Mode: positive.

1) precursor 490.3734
81.070   0.04 C6H9+
93.070   0.04
95.085   0.06 C7H11+
104.107   1.00 C5H14NO+
105.070   0.03
107.085   0.04 C8H11+
109.101   0.05 C8H13+
119.085   0.04
121.101   0.04
132.102   0.18 C6H14NO2+
133.101   0.03
147.116   0.03
455.323   0.03
490.373   0.96 precursor
Assignment: [M+H]+ of C26H51NO7; probably LDGCC 16:0, CCCCCCCCCCCCCCCC(=O)OCC(O)COC(OCC[N+](C)(C)C)C(=O)[O-] or a near isomer. Confidence 0.77. Retention 10.6 min.
Candidates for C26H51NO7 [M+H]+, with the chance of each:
- LDGCC 16:0, CCCCCCCCCCCCCCCC(=O)OCC(O)COC(OCC[N+](C)(C)C)C(=O)[O-]: 0.77
- not listed: 0.23

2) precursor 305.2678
80.049   0.05
81.070   0.05 C6H9+
85.101   0.20 C6H13+
89.060   1.00
95.085   0.08 C7H11+
107.070   0.06 C4H11O3+ loss of C13H26O
107.085   0.05 C8H11+ loss of C9H26O4
109.101   0.06 C8H13+ loss of C9H24O4
121.101   0.06
123.117   0.05 C9H15+ loss of C8H22O4
133.086   0.18
135.116   0.05 C10H15+ loss of C7H22O4
151.096   0.29 C6H15O4+ loss of C11H22
287.236   0.09
Assignment: Tentatively 2-[2-(2-undecoxyethoxy)ethoxy]ethanol, CCCCCCCCCCCOCCOCCOCCO or a related isomer (C17H36O4, [M+H]+). Likely class: Organooxygen compounds. Confidence 0.68. Retention 10.6 min.
Candidates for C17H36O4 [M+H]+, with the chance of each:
- 2-[2-(2-undecoxyethoxy)ethoxy]ethanol, CCCCCCCCCCCOCCOCCOCCO: 0.68
- 2-[2-[2-(8-methyldecoxy)ethoxy]ethoxy]ethanol, CCC(C)CCCCCCCOCCOCCOCCO: 0.03
- not listed: 0.29

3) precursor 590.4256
85.101   0.21 C6H13+
89.060   1.00
93.070   0.14 C7H9+
109.101   0.15 C8H13+
121.065   0.54 C8H9O+
133.086   0.76
135.080   0.23
147.080   0.21 C10H11O+
149.096   0.74 C10H13O+
165.091   0.26 C10H13O2+
177.112   0.19
207.138   0.17 C13H19O2+
247.205   0.15 C17H27O+
291.231   0.37 C19H31O2+
Assignment: Tentatively CCCCCCCCCc1ccc(OCCOCCOCCOCCOCCOCCOCCOCCO)cc1 or a related isomer (C31H56O9, [M+NH4]+). Likely class: Phenol ethers. Confidence 0.52. Retention 10.7 min.
Candidates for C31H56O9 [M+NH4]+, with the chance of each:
- CCCCCCCCCc1ccc(OCCOCCOCCOCCOCCOCCOCCOCCO)cc1: 0.30
- CCCCCCC(C)(C)c1ccc(OCCOCCOCCOCCOCCOCCOCCOCCO)cc1: 0.20
- not listed: 0.50

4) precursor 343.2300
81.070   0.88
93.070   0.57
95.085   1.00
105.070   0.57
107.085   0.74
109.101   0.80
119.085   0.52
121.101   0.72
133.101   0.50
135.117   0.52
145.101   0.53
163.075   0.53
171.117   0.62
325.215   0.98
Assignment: By mass alone: 135.117 C10H15+, 119.085 C9H11+, 109.101 C8H13+, 107.085 C8H11+, 105.070 C8H9+, 95.085 C7H11+, 93.070 C7H9+, 81.070 C6H9+. Retention 10.8 min.

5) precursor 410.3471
81.070   0.07 C6H9+
85.101   0.24 C6H13+
89.060   1.00
95.086   0.09 C7H11+
109.101   0.07 C8H13+
133.086   0.58
149.023   0.08
177.112   0.14
195.122   0.08 C8H19O5+
239.148   0.26 C10H23O6+ loss of C11H25N
357.278   0.07
369.240   0.07
392.261   0.14
393.320   0.31 C21H45O6+ loss of NH3
Assignment: Tentatively 2-[2-[2-[2-(2-undecoxyethoxy)ethoxy]ethoxy]ethoxy]ethanol, CCCCCCCCCCCOCCOCCOCCOCCOCCO or a related isomer (C21H44O6, [M+NH4]+). Likely class: Organooxygen compounds. Confidence 0.62. Retention 10.6 min.
Candidates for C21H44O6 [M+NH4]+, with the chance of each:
- 2-[2-[2-[2-(2-undecoxyethoxy)ethoxy]ethoxy]ethoxy]ethanol, CCCCCCCCCCCOCCOCCOCCOCCOCCO: 0.62
- CC(C)CCCCCCCCOCCOCCOCCOCCOCCO: 0.05
- not listed: 0.33

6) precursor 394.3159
81.070   0.15 C6H9+
95.085   0.18 C7H11+
103.039   0.13 C4H7O3+
107.085   0.15 C8H11+
109.101   0.15 C8H13+
113.096   0.49 C7H13O+
121.101   0.13
147.117   0.16 C11H15+
163.096   0.12 C7H15O4+
189.163   0.24 C14H21+
231.174   0.15
249.184   1.00
266.211   0.26
281.210   0.84 C17H29O3+ loss of C3H15NO3
Assignment: C20H44NO6+; most likely C20H40O6 as [M+NH4]+. No structure assigned. Likely class: Fatty Acyls. This scan alone may not settle the call. Confidence 0.89. Retention 10.7 min.
Candidates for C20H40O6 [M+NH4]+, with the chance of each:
- 2-[2-[2-(2-hydroxyethoxy)ethoxy]ethoxy]ethyl dodecanoate, CCCCCCCCCCCC(=O)OCCOCCOCCOCCO: 0.22
- not listed: 0.78

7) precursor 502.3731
85.101   0.23 C6H13+
89.060   1.00
121.064   0.60 C8H9O+
133.086   0.68
147.080   0.14 C10H11O+
149.096   0.14 C10H13O+
165.091   0.45 C10H13O2+
177.112   0.23
209.117   0.17 C12H17O3+
229.122   0.18 C15H17O2+
247.205   0.23 C17H27O+
291.231   0.43
359.206   0.52 C18H31O7+ loss of C9H21N
485.346   0.34 C27H49O7+ loss of NH3
Assignment: Tentatively CCCCCCCCCc1ccc(OCCOCCOCCOCCOCCOCCO)cc1 or a related isomer (C27H48O7, [M+NH4]+). Likely class: Benzene and substituted derivatives. Confidence 0.51. Retention 10.7 min.
Candidates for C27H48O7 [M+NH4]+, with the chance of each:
- CCCCCCC(C)(C)c1ccc(OCCOCCOCCOCCOCCOCCO)cc1: 0.21
- CCCCCCCCCc1ccc(OCCOCCOCCOCCOCCOCCO)cc1: 0.14
- not listed: 0.65

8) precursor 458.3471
85.101   0.26 C6H13+
89.060   0.86
93.070   0.10 C7H9+
121.065   0.79 C8H9O+
133.086   0.62
147.080   0.12 C10H11O+
165.091   0.55 C10H13O2+
177.112   0.11
209.117   0.22 C12H17O3+
227.127   0.06 C12H19O4+
247.205   0.19 C17H27O+
291.231   0.21
315.179   1.00 C16H27O6+ loss of C9H21N
441.320   0.23 C25H45O6+ loss of NH3
Assignment: Tentatively CCCCCCCCCc1ccc(OCCOCCOCCOCCOCCO)cc1 or a related isomer (C25H44O6, [M+NH4]+). Likely class: Benzene and substituted derivatives. Confidence 0.51. Retention 10.7 min.
Candidates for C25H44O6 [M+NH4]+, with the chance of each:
- CCCCCCC(C)(C)c1ccc(OCCOCCOCCOCCOCCO)cc1: 0.28
- CCCCCCCCCc1ccc(OCCOCCOCCOCCOCCO)cc1: 0.14
- not listed: 0.58

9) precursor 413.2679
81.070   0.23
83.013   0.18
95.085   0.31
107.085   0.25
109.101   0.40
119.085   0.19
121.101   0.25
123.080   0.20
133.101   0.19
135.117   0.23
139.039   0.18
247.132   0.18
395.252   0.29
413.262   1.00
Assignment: By mass alone: 139.039 C7H7O3+, 135.117 C10H15+, 119.085 C9H11+, 109.101 C8H13+, 107.085 C8H11+, 95.085 C7H11+, 83.013 C4H3O2+, 81.070 C6H9+. Retention 10.7 min.

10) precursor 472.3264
85.101   0.28 C6H13+
87.044   0.75 C4H7O2+
89.060   0.24
103.039   1.00 C4H7O3+
121.064   0.51 C8H9O+
131.070   0.21 C6H11O3+
135.080   0.44
149.096   0.22 C10H13O+
165.091   0.28 C10H13O2+
177.091   0.27 C11H13O2+
179.106   0.20 C11H15O2+
197.117   0.65 C11H17O3+
265.143   0.25
329.159   0.48 C16H25O7+ loss of C9H21N
Assignment: Tentatively CCCCCCCCCc1ccc(OCCOCCOCCOCCOCC(=O)O)cc1 or a related isomer (C25H42O7, [M+NH4]+). Confidence 0.52. Retention 10.6 min.
Candidates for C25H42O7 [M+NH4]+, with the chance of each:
- CCCCCCCCCc1ccc(OCCOCCOCCOCCOCC(=O)O)cc1: 0.21
- CCC(C)CCC(CC)c1ccc(OCCOCCOCCOCCOCC(=O)O)cc1: 0.09
- CCCCCCC(C)(C)c1ccc(OCCOCCOCCOCCOCC(=O)O)cc1 (in silico): 0.05
- not listed: 0.65

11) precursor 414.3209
81.070   0.27 C6H9+
83.013   0.47 C4H3O2+
89.060   0.66
93.070   0.30 C7H9+
95.085   0.35 C7H11+
107.085   0.28 C8H11+
109.101   0.44 C8H13+
121.065   0.90 C8H9O+
133.086   0.30
165.091   0.58 C10H13O2+
271.153   1.00 C14H23O5+ loss of C9H21N
373.234   0.27
379.264   0.31
396.298   0.34
Assignment: Ion formula probably C23H44NO5+. Confidence 0.87. Retention 10.8 min.
Candidates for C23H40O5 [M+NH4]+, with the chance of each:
- Pimilprost, CCCCC(C)CC(O)C=CC1C(O)CC2CC(CCOCC(=O)OC)CC21: 0.24
- not listed: 0.76

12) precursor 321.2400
81.070   0.25 C6H9+
93.070   0.26 C7H9+
95.085   0.23 C7H11+
105.070   0.41 C8H9+
107.085   0.26 C8H11+
109.101   0.31 C8H13+
119.085   0.31 C9H11+
121.101   1.00
123.117   0.24 C9H15+ loss of C9H19NaO3
127.111   0.31 C8H15O+ loss of C10H19NaO2
133.101   0.30
147.117   0.42 C11H15+ loss of C7H19NaO3
165.127   0.47 C11H17O+ loss of C7H17NaO2
303.231   0.32
Assignment: Ion formula probably C18H34NaO3+. The call may need more than this one scan. Confidence 0.58. Retention 10.6 min.

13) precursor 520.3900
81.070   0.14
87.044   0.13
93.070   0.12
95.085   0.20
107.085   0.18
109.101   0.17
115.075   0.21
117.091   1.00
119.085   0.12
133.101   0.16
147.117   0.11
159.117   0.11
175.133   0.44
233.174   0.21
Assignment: By mass alone: 147.117 C11H15+, 119.085 C9H11+, 117.091 C6H13O2+, 115.075 C6H11O2+, 109.101 C8H13+, 107.085 C8H11+, 95.085 C7H11+, 93.070 C7H9+, 87.044 C4H7O2+, 81.070 C6H9+. Retention 10.8 min.

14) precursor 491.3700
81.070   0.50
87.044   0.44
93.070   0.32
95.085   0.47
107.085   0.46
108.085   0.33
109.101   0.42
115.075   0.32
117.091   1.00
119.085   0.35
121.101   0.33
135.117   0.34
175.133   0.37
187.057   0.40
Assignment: By mass alone: 135.117 C10H15+, 119.085 C9H11+, 117.091 C6H13O2+, 115.075 C6H11O2+, 109.101 C8H13+, 107.085 C8H11+, 95.085 C7H11+, 93.070 C7H9+, 87.044 C4H7O2+, 81.070 C6H9+. Formula candidates: C28H52NaO5+ (score 0.11, explains 95%). Retention 10.7 min.

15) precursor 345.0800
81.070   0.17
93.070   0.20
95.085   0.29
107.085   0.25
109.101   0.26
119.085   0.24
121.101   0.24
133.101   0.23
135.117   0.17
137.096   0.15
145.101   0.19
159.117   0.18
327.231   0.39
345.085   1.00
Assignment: By mass alone: 137.096 C9H13O+, 135.117 C10H15+, 119.085 C9H11+, 109.101 C8H13+, 107.085 C8H11+, 95.085 C7H11+, 93.070 C7H9+, 81.070 C6H9+. Retention 10.7 min.

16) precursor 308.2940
81.070   0.84 C6H9+
83.085   0.58 C6H11+
95.085   1.00 C7H11+
97.101   0.47 C7H13+
107.085   0.33 C8H11+
109.101   0.72 C8H13+ loss of C12H25NO
121.101   0.42
123.117   0.37 C9H15+ loss of C11H23NO
133.101   0.37
135.117   0.32 C10H15+ loss of C10H23NO
147.117   0.29 C11H15+ loss of C9H23NO
273.257   0.50 C20H33+ loss of H2O + NH3
291.267   0.62 C20H35O+ loss of NH3
308.293   0.34 precursor
Assignment: C20H38NO+; most likely C20H37NO as [M+H]+. No structure assigned. Confidence 0.89. Retention 10.5 min.

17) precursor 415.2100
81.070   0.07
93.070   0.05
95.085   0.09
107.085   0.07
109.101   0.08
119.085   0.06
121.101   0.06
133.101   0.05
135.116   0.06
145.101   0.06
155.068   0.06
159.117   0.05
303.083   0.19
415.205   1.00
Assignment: By mass alone: 135.116 C10H15+, 119.085 C9H11+, 109.101 C8H13+, 107.085 C8H11+, 95.085 C7H11+, 93.070 C7H9+, 81.070 C6H9+. Retention 10.6 min.

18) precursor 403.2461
81.070   0.20 C6H9+
93.070   0.22 C7H9+
95.085   0.30 C7H11+
107.085   0.22 C8H11+
109.101   0.25 C8H13+
119.085   0.16 C9H11+
133.101   0.22
147.117   0.16 C11H15+
233.096   0.16
339.193   0.37
359.235   0.19
371.219   0.31 C21H32NaO4+ loss of CH4O
385.275   0.17
403.243   1.00 precursor
Assignment: Ion formula probably C22H36NaO5+. Confidence 0.52. Retention 10.5 min.

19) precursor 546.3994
85.101   0.21 C6H13+
87.044   0.10 C4H7O2+
89.060   1.00
121.065   0.38 C8H9O+
133.086   0.67
147.080   0.10 C10H11O+
149.096   0.09 C10H13O+
165.091   0.25 C10H13O2+
177.112   0.21
209.117   0.12 C12H17O3+
247.205   0.25 C17H27O+
291.231   0.37 C19H31O2+
403.232   0.19 C20H35O8+ loss of C9H21N
529.373   0.24 C29H53O8+ loss of NH3
Assignment: Tentatively CCCCCCCCCc1ccc(OCCOCCOCCOCCOCCOCCOCCO)cc1 or a related isomer (C29H52O8, [M+NH4]+). Likely class: Benzene and substituted derivatives. Confidence 0.52. Retention 10.7 min.
Candidates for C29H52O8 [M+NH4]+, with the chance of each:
- CCCCCCCCCc1ccc(OCCOCCOCCOCCOCCOCCOCCO)cc1: 0.22
- CCCCCCC(C)(C)c1ccc(OCCOCCOCCOCCOCCOCCOCCO)cc1: 0.18
- not listed: 0.60

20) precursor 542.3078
81.070   0.11 C6H9+
93.070   0.08 C7H9+
95.085   0.13 C7H11+
105.070   0.09 C8H9+
107.085   0.13 C8H11+
109.101   0.08 C8H13+
119.085   0.09 C9H11+
133.101   0.08
147.116   0.07 C11H15+
199.169   0.11 C12H23O2+
229.121   0.08 C15H17O2+
456.306   0.15
480.307   1.00 C28H43NNaO4+ loss of CH2O3
542.310   0.26 precursor
Assignment: Ion formula probably C29H45NNaO7+. Another ion of the same compound would help confirm this. Confidence 0.63. Retention 10.8 min.

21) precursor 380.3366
85.101   0.11 C6H13+
89.060   1.00
95.085   0.12 C7H11+
97.101   0.08 C7H13+
107.085   0.07 C8H11+
109.101   0.09 C8H13+
117.091   0.18 C6H13O2+
121.101   0.08
133.086   0.43
177.112   0.11
195.122   0.86 C8H19O5+ loss of C12H27N
339.157   0.13
345.279   0.09
363.311   0.29 C20H43O5+ loss of NH3
Assignment: [M+NH4]+ of C20H42O5; probably 3,6,9,12-Tetraoxatetracosan-1-ol, CCCCCCCCCCCCOCCOCCOCCOCCO or a near isomer. Likely class: Organooxygen compounds. Confidence 0.78. Retention 10.8 min.
Candidates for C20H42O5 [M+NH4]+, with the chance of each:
- 3,6,9,12-Tetraoxatetracosan-1-ol, CCCCCCCCCCCCOCCOCCOCCOCCO: 0.78
- 2-[2-[2-[2-(3-methylundecoxy)ethoxy]ethoxy]ethoxy]ethanol, CCCCCCCCC(C)CCOCCOCCOCCOCCO: 0.06
- not listed: 0.16

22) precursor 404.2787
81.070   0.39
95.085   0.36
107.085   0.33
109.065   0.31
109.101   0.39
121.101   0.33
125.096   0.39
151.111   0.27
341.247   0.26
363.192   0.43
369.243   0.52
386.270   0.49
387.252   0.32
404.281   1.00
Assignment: Neutral losses: NH3 to 387.252. By mass alone: 151.111 C10H15O+, 125.096 C8H13O+, 109.101 C8H13+, 109.065 C7H9O+, 107.085 C8H11+, 95.085 C7H11+, 81.070 C6H9+. Retention 10.6 min.

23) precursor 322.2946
83.085   0.02
85.101   0.21 C6H13+
89.060   1.00
97.101   0.03
99.117   0.02
107.070   0.07 C4H11O3+
121.101   0.02
130.086   0.02
133.086   0.28
151.096   0.72 C6H15O4+ loss of C11H25N
243.231   0.02
269.226   0.02
287.236   0.04
305.270   0.20
Assignment: Tentatively 2-[2-(2-undecoxyethoxy)ethoxy]ethanol, CCCCCCCCCCCOCCOCCOCCO or a related isomer (C17H36O4, [M+NH4]+). Likely class: Organooxygen compounds. Confidence 0.69. Retention 10.6 min.
Candidates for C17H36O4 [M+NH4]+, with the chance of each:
- 2-[2-(2-undecoxyethoxy)ethoxy]ethanol, CCCCCCCCCCCOCCOCCOCCO: 0.69
- 2-[2-[2-(9-methyldecoxy)ethoxy]ethoxy]ethanol, CC(C)CCCCCCCCOCCOCCOCCO: 0.07
- not listed: 0.24

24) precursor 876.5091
85.065   0.61 C5H9O+
95.085   0.40 C7H11+
107.086   0.37 C8H11+
131.085   0.38 C10H11+
133.101   0.58
139.075   0.46 C8H11O2+
149.096   0.72 C10H13O+
161.096   0.52 C11H13O+
167.106   0.36 C10H15O2+
177.091   0.57 C11H13O2+
195.101   0.78 C11H15O3+
213.111   1.00 C11H17O4+
805.451   0.48 C47H65O11+ loss of H9NO3
823.458   0.62
Assignment: Tentatively CC1=CC(C)CC2(C)CCC(O2)C23CCC(C)(CC(O2)C2OC(C)(CC2=O)C2OC4(CCCC(O4)C(C)C(=O)OC4CC(C5(O)OCCC(C)C5O)OC4C=C1)CCC2O)O3 or a related isomer (C47H70O14, [M+NH4]+). Confidence 0.51. Retention 10.8 min.

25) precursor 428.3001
85.101   0.25 C6H13+
87.044   1.00 C4H7O2+
95.085   0.17 C7H11+
103.039   0.54 C4H7O3+
121.065   0.31 C8H9O+
133.065   0.28 C9H9O+
135.080   0.41
153.091   0.32 C9H13O2+
159.080   0.18 C11H11O+
161.096   0.21 C11H13O+
165.091   0.24 C10H13O2+
221.117   0.64 C13H17O3+
239.127   0.21 C13H19O4+ loss of C10H23NO2
285.132   0.35 C14H21O6+ loss of C9H21N
Assignment: Tentatively 2-[2-[2-[2-(4-nonylphenoxy)ethoxy]ethoxy]ethoxy]acetic acid, CCCCCCCCCc1ccc(OCCOCCOCCOCC(=O)O)cc1 or a related isomer (C23H38O6, [M+NH4]+). Confidence 0.51. Retention 10.7 min.
Candidates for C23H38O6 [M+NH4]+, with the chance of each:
- 2-[2-[2-[2-(4-nonylphenoxy)ethoxy]ethoxy]ethoxy]acetic acid, CCCCCCCCCc1ccc(OCCOCCOCCOCC(=O)O)cc1: 0.13
- CCC(C)CCC(CC)c1ccc(OCCOCCOCCOCC(=O)O)cc1: 0.04
- not listed: 0.83

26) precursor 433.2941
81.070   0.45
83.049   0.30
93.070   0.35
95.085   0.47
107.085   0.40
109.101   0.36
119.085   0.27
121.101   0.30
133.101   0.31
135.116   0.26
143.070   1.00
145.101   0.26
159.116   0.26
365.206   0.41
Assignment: Formula candidates: C26H41O5+ (score 0.88, explains 94%). Under C26H41O5+: peaks explained: 143.070 C7H11O3+, 135.116 C10H15+, 119.085 C9H11+, 109.101 C8H13+, 107.085 C8H11+, 95.085 C7H11+, 93.070 C7H9+, 83.049 C5H7O+, 81.070 C6H9+. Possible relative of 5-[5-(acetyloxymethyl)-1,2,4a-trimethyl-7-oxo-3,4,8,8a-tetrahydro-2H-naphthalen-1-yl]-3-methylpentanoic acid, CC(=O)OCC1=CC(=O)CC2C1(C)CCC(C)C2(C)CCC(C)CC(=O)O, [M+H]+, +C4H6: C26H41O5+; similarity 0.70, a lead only. Retention 10.8 min.

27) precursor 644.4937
85.101   0.18 C6H13+
87.044   0.12 C4H7O2+
89.060   1.00 C4H9O2+
93.070   0.05 C7H9+
97.101   0.06 C7H13+
105.070   0.05 C8H9+
107.085   0.06 C8H11+
117.091   0.10 C6H13O2+
121.101   0.05
133.086   0.63
157.101   0.05 C12H13+
177.112   0.19 C8H17O4+
257.247   0.07 C16H33O2+
627.464   0.05
Assignment: Tentatively CCCCCCCCCCCCOCCOCCOCCOCCOCCOCCOCCOCCOCCOCCO or a related isomer (C32H66O11, [M+NH4]+). Likely class: Organooxygen compounds. Confidence 0.64. Retention 10.8 min.
Candidates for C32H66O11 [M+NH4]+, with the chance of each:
- CCCCCCCCCCCCOCCOCCOCCOCCOCCOCCOCCOCCOCCOCCO: 0.64
- CC(C)CC(C)CC(CC(C)C)OCCOCCOCCOCCOCCOCCOCCOCCOCCOCCO: 0.03
- not listed: 0.33

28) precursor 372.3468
81.070   0.58 C6H9+
83.085   0.54 C6H11+
91.058   0.66
95.085   0.58 C7H11+
97.101   0.48 C7H13+
107.070   0.96 C4H11O3+
109.101   0.59 C8H13+
137.132   0.47 C10H17+
286.009   0.50
331.224   1.00
337.214   0.57
337.274   0.52
354.245   0.48
355.229   0.62
Assignment: C22H46NO3+; most likely C22H42O3 as [M+NH4]+. No structure assigned. Confidence 0.80. Retention 10.5 min.

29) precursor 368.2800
81.070   0.46 C6H9+
93.070   0.34 C7H9+
95.085   0.54 C7H11+
107.085   0.44 C8H11+
109.101   0.53 C8H13+
121.101   0.44
123.116   0.42 C9H15+
149.132   0.37 C11H17+
213.110   0.37
319.226   0.33 C20H31O3+ loss of CH7NO
327.228   0.51
333.241   1.00 C21H33O3+ loss of H2O + NH3
333.279   0.50
351.254   0.47
Assignment: Ion formula probably C21H38NO4+. Confidence 0.80. Retention 10.8 min.
